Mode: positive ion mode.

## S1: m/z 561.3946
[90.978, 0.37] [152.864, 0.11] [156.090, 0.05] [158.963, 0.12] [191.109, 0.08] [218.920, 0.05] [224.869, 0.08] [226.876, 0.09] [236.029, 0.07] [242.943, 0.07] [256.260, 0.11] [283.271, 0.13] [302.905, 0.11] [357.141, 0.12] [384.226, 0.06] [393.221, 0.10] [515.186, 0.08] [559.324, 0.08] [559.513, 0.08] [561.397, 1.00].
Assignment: Tentative composition C28H58NaO9+. This scan alone may not settle the call. RT 404 s.

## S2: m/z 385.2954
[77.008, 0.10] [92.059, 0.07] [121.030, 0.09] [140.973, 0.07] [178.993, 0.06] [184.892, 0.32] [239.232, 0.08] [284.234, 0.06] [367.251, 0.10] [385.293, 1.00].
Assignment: Reads as siloxane background ion. This scan alone may not settle the call. RT 404 s.

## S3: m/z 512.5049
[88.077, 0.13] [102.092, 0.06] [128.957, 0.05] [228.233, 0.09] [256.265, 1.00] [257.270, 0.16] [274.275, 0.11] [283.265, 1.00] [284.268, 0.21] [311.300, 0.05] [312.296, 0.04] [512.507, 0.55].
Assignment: Composition C32H66NO3+; not identified further. This scan alone may not settle the call. RT 406 s.

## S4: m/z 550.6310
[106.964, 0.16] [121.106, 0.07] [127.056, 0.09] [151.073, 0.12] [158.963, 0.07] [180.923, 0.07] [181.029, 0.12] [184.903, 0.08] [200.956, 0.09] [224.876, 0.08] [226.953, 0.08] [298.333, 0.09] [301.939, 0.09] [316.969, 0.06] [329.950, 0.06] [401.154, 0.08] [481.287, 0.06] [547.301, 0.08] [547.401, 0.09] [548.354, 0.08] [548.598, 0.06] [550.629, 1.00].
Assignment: Tentative composition C38H80N+. This scan alone may not settle the call. RT 407 s.

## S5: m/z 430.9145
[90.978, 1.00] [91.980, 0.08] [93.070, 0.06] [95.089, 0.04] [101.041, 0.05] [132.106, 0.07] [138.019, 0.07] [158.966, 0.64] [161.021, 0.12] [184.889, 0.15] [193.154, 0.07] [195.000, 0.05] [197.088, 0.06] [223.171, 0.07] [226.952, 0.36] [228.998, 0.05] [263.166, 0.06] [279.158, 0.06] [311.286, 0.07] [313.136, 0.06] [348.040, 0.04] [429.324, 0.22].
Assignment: Probably not a sample metabolite as such: salt cluster ion, C6H6O12Na7+. RT 408 s.

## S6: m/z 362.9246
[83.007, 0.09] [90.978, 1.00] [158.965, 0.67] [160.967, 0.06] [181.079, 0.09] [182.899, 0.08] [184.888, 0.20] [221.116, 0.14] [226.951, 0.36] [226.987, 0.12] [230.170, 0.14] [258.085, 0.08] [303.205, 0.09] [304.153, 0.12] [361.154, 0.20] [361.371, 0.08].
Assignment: Reads as inorganic or metal-containing ion. RT 411 s.

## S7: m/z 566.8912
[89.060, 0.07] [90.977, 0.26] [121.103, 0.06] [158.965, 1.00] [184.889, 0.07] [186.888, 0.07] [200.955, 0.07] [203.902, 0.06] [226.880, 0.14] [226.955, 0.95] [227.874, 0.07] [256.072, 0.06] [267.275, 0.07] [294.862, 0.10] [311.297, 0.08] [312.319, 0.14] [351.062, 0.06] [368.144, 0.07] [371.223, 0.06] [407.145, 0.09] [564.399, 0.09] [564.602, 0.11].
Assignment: Reads as inorganic or metal-containing ion. This scan alone may not settle the call. RT 412 s.

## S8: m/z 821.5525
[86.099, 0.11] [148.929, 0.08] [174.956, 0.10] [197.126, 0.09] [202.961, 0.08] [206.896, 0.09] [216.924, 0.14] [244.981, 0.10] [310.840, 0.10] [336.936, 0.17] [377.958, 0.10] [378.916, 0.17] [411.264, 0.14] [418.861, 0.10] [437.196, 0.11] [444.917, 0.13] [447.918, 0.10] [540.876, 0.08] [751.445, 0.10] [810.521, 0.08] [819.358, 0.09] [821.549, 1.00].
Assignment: Tentative composition C48H78NaO9+. This ion alone may not settle the call. RT 412 s.

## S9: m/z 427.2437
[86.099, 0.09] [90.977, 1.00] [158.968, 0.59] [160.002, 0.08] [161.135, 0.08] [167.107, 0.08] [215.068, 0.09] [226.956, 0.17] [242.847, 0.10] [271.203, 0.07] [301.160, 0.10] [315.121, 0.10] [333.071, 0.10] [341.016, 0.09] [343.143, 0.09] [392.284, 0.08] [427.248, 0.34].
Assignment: Tentative composition C24H36NaO5+. This scan alone may not settle the call. RT 413 s.

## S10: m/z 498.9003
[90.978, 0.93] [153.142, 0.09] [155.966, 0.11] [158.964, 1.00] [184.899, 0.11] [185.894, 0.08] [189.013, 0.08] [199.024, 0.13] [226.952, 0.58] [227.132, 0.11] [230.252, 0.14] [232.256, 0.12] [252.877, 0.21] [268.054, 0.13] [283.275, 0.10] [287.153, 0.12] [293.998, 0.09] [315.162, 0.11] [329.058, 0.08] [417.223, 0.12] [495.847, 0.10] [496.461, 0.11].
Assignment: Reads as inorganic or metal-containing ion. This scan alone may not settle the call. RT 413 s.

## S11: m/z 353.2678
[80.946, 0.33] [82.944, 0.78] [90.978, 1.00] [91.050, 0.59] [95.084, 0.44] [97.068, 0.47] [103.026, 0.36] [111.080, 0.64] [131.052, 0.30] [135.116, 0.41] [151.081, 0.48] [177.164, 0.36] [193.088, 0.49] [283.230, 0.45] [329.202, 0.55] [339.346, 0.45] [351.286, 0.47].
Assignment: Tentative composition C21H37O4+. The call may need more than this one scan. Much of the strong signal is not assigned to this ion. RT 414 s.

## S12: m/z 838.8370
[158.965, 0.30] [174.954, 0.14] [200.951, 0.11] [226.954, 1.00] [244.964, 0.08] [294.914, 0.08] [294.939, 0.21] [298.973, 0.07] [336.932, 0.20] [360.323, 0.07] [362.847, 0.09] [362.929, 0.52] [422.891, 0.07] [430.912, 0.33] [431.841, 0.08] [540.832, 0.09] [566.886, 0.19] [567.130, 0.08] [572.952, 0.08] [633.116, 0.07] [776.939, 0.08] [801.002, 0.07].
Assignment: Probably not a sample metabolite as such: salt cluster ion, C12H12O24Na13+. This scan alone may not settle the call. RT 414 s.

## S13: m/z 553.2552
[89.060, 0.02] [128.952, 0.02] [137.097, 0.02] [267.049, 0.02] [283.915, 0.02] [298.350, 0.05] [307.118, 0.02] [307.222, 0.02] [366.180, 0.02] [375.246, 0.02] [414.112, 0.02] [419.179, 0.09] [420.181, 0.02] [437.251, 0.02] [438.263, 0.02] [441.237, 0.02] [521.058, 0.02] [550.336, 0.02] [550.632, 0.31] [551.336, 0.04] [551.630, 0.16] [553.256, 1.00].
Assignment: Low-mass fragments fit 137.097 C9H13O+, 89.060 C4H9O2+. RT 415 s.

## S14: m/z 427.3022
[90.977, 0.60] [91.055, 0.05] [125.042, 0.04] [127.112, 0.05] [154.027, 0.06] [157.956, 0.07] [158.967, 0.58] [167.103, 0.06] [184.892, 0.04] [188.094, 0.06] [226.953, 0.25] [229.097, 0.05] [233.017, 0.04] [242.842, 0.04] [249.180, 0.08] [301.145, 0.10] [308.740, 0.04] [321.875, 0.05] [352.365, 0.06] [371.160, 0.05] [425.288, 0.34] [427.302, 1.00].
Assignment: Low-mass fragments fit 127.112 C8H15O+, 91.055 C7H7+. RT 417 s.

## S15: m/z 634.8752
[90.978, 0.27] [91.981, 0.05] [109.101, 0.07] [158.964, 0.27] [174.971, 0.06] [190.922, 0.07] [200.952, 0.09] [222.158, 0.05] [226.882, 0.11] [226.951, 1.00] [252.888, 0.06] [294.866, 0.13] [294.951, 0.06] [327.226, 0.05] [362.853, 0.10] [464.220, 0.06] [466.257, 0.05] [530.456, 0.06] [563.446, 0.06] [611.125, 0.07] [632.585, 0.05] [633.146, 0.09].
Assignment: Reads as inorganic or metal-containing ion. This scan alone may not settle the call. RT 419 s.

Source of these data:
Source: Cutibacterium acnes
MS platform: maXis
Study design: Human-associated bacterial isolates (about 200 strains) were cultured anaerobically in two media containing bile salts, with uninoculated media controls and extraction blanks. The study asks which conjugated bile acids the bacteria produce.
Material: bacterial culture
Extract: methanol
Time: 72 h anaerobic incubation
Method: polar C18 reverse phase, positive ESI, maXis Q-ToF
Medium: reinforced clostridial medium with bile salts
Strain: Propionibacterium acnes HL030PA2
Title: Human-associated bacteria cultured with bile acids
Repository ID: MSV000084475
